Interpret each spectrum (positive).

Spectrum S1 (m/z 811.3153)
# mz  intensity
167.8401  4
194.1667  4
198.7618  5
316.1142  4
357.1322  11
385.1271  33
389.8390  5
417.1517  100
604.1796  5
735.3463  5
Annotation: Ion formula probably C40H52NaO16+. RT 6.0 min.
Assigned peaks: 417.1517: C20H26NaO8+

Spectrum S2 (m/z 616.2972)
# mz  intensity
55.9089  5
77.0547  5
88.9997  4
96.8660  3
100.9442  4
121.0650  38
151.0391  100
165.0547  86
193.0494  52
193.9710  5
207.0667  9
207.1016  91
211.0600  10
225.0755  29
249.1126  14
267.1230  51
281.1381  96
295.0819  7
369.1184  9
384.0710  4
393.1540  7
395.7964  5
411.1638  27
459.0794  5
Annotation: Ion formula probably C29H46NO13+. A better scan would help confirm this. RT 6.0 min.
Assigned peaks: 121.0650: C8H9O+; 151.0391: C8H7O3+; 165.0547: C9H9O3+; 193.0494: C10H9O4+; 207.1016: C12H15O3+; 211.0600: C10H11O5+; 225.0755: C11H13O5+; 249.1126: C14H17O4+; 267.1230: C14H19O5+; 281.1381: C15H21O5+; 295.0819: C14H15O7+; 369.1184: C17H21O9+; 393.1540: C20H25O8+; 411.1638: C20H27O9+

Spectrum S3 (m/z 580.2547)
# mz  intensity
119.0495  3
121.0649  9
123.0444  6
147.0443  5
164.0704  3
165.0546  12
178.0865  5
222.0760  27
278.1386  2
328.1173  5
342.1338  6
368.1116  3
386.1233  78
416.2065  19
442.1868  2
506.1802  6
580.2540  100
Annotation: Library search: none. Formula candidates: C32H38NO9+ (98% of fragment height). Under C32H38NO9+: main product ions: 506.1802 C28H28NO8+, 416.2065 C23H30NO6+, 386.1233 C20H20NO7+, 342.1338 C19H20NO5+, 328.1173 C18H18NO5+, 222.0760 C11H12NO4+, 178.0865 C10H12NO2+, 165.0546 C9H9O3+, 147.0443 C9H7O2+, 123.0444 C7H7O2+, 121.0649 C8H9O+. RT 6.0 min.

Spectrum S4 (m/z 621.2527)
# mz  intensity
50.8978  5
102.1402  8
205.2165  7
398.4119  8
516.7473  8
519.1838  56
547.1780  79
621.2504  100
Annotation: Ion formula probably C29H42NaO13+. RT 6.0 min.
Assigned peaks: 519.1838: C24H32NaO11+; 547.1780: C25H32NaO12+ (C4H10O lost); 621.2504: precursor

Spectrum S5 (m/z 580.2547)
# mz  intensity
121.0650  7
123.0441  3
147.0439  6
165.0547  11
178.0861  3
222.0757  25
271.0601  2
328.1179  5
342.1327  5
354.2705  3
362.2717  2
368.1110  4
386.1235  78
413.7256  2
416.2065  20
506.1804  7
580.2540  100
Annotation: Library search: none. Formula candidates: C32H38NO9+ (90% of fragment height). Under C32H38NO9+: fragment formulas: 506.1804 C28H28NO8+, 416.2065 C23H30NO6+, 386.1235 C20H20NO7+, 342.1327 C19H20NO5+, 328.1179 C18H18NO5+, 222.0757 C11H12NO4+, 178.0861 C10H12NO2+, 165.0547 C9H9O3+, 147.0439 C9H7O2+, 123.0441 C7H7O2+, 121.0650 C8H9O+. RT 6.0 min.

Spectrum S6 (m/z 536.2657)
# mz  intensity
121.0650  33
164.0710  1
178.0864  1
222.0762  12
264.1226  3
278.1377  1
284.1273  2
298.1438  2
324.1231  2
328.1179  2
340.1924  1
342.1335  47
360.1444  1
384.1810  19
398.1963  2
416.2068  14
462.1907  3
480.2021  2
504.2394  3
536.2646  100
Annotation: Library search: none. Formula candidates: C31H38NO7+ (95% of fragment height). Fragments with one fitting formula: 121.0650 C8H9O+. RT 6.0 min.

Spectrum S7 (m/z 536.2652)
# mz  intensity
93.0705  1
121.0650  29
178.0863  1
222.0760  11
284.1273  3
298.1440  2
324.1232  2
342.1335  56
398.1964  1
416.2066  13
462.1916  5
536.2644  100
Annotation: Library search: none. Formula candidates: C31H38NO7+ (97% of fragment height). The first would be C31H37NO7 as [M+H]+. Under C31H38NO7+: main product ions: 462.1916 C27H28NO6+, 416.2066 C23H30NO6+, 342.1335 C19H20NO5+, 284.1273 C17H18NO3+, 222.0760 C11H12NO4+, 121.0650 C8H9O+. RT 6.0 min.

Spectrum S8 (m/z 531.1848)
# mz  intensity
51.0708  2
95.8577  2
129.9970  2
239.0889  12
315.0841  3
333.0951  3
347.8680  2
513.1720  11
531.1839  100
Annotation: C25H32NaO11+; most likely C25H32O11 as [M+Na]+. No structure assigned. RT 6.0 min.
Chance of each structure for C25H32O11 [M+Na]+: CC1CCC(C(COC2OC(COC(=O)C=Cc3ccccc3)C(O)C(O)C2O)C(=O)O)C1C(=O)O, p=0.11; not listed, p=0.89
Assigned peaks: 239.0889: C10H16NaO5+; 315.0841: C15H16NaO6+; 333.0951: C15H18NaO7+; 513.1720: C25H30NaO10+ (H2O lost); 531.1839: precursor

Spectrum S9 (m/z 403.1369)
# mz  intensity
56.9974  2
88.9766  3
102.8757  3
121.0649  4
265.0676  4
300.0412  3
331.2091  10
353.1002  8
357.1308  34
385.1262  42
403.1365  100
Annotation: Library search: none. Formula candidates: C19H24NaO8+ (71% of fragment height); C19H22F3O6+ (71% of fragment height). The first would be C19H24O8 as [M+Na]+. Under C19H24NaO8+: fragments: 385.1262 C19H22NaO7+, 357.1308 C18H22NaO6+, 265.0676 C11H14NaO6+, 121.0649 C8H9O+, 56.9974 C2HO2+. Precursor loses H2O to 385.1262, CH2O2 to 357.1308. RT 6.0 min.

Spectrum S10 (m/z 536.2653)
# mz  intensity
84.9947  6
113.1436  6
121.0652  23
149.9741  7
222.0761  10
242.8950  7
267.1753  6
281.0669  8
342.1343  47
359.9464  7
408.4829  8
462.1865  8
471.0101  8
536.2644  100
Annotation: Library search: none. Formula candidates: C26H43NNaO7S+ (55% of fragment height). Fragments with one fitting formula: 121.0652 C8H9O+. RT 6.1 min.

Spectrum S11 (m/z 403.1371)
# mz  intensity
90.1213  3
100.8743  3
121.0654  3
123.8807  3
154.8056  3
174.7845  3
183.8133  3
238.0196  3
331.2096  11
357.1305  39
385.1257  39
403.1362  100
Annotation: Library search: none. Formula candidates: C14H28O11P+ (49% of fragment height). The first would be C14H27O11P as [M+H]+. Under C14H28O11P+: peaks explained: 385.1257 C14H26O10P+, 357.1305 C13H26O9P+, 121.0654 C8H9O+. Precursor loses H2O to 385.1257. RT 6.1 min.

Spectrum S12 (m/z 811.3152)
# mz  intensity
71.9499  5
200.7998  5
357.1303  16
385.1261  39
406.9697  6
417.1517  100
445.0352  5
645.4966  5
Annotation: Ion formula probably C40H52NaO16+. RT 6.1 min.
Assigned peaks: 357.1303: C18H22NaO6+; 385.1261: C19H22NaO7+; 406.9697: C10H8NaO16+; 417.1517: C20H26NaO8+

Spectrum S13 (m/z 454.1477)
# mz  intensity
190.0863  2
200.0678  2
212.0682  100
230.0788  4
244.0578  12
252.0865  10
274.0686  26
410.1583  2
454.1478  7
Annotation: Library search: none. Formula candidates: C22H25NNaO8+ (94% of fragment height). The first would be C22H25NO8 as [M+Na]+. Under C22H25NNaO8+: fragments: 274.0686 C12H13NNaO5+, 252.0865 C12H14NO5+, 244.0578 C11H11NNaO4+, 212.0682 C11H11NNaO2+. RT 6.1 min.

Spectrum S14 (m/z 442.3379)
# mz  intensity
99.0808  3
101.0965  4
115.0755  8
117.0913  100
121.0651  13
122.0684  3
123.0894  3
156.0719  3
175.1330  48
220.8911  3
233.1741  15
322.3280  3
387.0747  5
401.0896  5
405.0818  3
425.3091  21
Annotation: Likely PPG (7), CC(O)COC(C)COC(C)COC(C)COC(C)COC(C)COC(C)CO (C21H44O8, [M+NH4]+). RT 6.1 min.
Chance of each structure for C21H44O8 [M+NH4]+: PPG (7), CC(O)COC(C)COC(C)COC(C)COC(C)COC(C)COC(C)CO, p=0.75; CC(O)COCC(C)OCC(C)OCC(C)OCC(C)OCC(C)OCC(C)O, p=0.04; not listed, p=0.21
Assigned peaks: 115.0755: C6H11O2+; 117.0913: C6H13O2+; 121.0651: C8H9O+; 175.1330: C9H19O3+; 233.1741: C12H25O4+

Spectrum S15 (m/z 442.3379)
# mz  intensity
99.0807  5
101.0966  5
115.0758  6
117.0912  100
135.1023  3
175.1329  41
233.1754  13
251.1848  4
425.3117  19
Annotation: Likely PPG (7), CC(O)COC(C)COC(C)COC(C)COC(C)COC(C)COC(C)CO (C21H44O8, [M+NH4]+). RT 6.1 min.
Chance of each structure for C21H44O8 [M+NH4]+: PPG (7), CC(O)COC(C)COC(C)COC(C)COC(C)COC(C)COC(C)CO, p=0.76; CC(O)COCC(C)OCC(C)OCC(C)OCC(C)OCC(C)OCC(C)O, p=0.04; not listed, p=0.20
Assigned peaks: 99.0807: C6H11O+; 101.0966: C6H13O+; 115.0758: C6H11O2+; 117.0912: C6H13O2+; 175.1329: C9H19O3+; 233.1754: C12H25O4+; 251.1848: C12H27O5+; 425.3117: C21H45O8+ (NH3 lost)

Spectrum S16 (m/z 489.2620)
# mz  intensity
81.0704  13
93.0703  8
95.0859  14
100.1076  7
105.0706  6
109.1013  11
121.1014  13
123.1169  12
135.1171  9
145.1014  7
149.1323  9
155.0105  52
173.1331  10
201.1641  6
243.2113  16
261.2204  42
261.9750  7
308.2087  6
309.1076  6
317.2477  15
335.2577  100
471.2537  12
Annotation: Ion formula probably C24H42O8P+. Likely class: Glycerophospholipids. RT 6.1 min.
Assigned peaks: 81.0704: C6H9+; 93.0703: C7H9+; 95.0859: C7H11+; 105.0706: C8H9+; 109.1013: C8H13+; 121.1014: C9H13+; 123.1169: C9H15+; 135.1171: C10H15+; 145.1014: C11H13+; 149.1323: C11H17+; 155.0105: C3H8O5P+; 173.1331: C13H17+; 201.1641: C15H21+; 243.2113: C18H27+; 317.2477: C21H33O2+; 335.2577: C21H35O3+

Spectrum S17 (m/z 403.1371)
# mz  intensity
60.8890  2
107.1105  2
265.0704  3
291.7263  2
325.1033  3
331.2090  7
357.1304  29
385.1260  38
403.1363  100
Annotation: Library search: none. Formula candidates: C19H24NaO8+ (60% of fragment height); C16H28KO9+ (60% of fragment height); C19H22F3O6+ (60% of fragment height). The first would be C19H24O8 as [M+Na]+. Under C19H24NaO8+: fragment formulas: 385.1260 C19H22NaO7+, 357.1304 C18H22NaO6+, 265.0704 C13H13O6+. Precursor loses H2O to 385.1260. RT 6.1 min.

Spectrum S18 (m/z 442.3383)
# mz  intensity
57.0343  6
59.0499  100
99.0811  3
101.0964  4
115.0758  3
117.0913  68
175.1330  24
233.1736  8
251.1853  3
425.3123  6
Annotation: Likely PPG (7), CC(O)COC(C)COC(C)COC(C)COC(C)COC(C)COC(C)CO (C21H44O8, [M+NH4]+). RT 6.1 min.
Chance of each structure for C21H44O8 [M+NH4]+: PPG (7), CC(O)COC(C)COC(C)COC(C)COC(C)COC(C)COC(C)CO, p=0.86; CC(O)COCC(C)OCC(C)OCC(C)OCC(C)OCC(C)OCC(C)O, p=0.03; not listed, p=0.11
Assigned peaks: 57.0343: C3H5O+; 59.0499: C3H7O+; 117.0913: C6H13O2+; 175.1330: C9H19O3+; 425.3123: C21H45O8+ (NH3 lost)

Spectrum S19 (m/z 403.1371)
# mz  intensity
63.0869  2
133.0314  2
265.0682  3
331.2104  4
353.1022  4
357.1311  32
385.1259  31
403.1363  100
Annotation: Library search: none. Formula candidates: C19H24NaO8+ (66% of fragment height). Precursor loses H2O to 385.1259, CH2O2 to 357.1311. RT 6.2 min.

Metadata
Sample origin: Osmanthus fragrans
Mass spectrometer: Orbitrap Fusion
Sample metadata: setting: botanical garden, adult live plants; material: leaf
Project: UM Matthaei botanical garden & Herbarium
Keywords: Plant peptides
Accession: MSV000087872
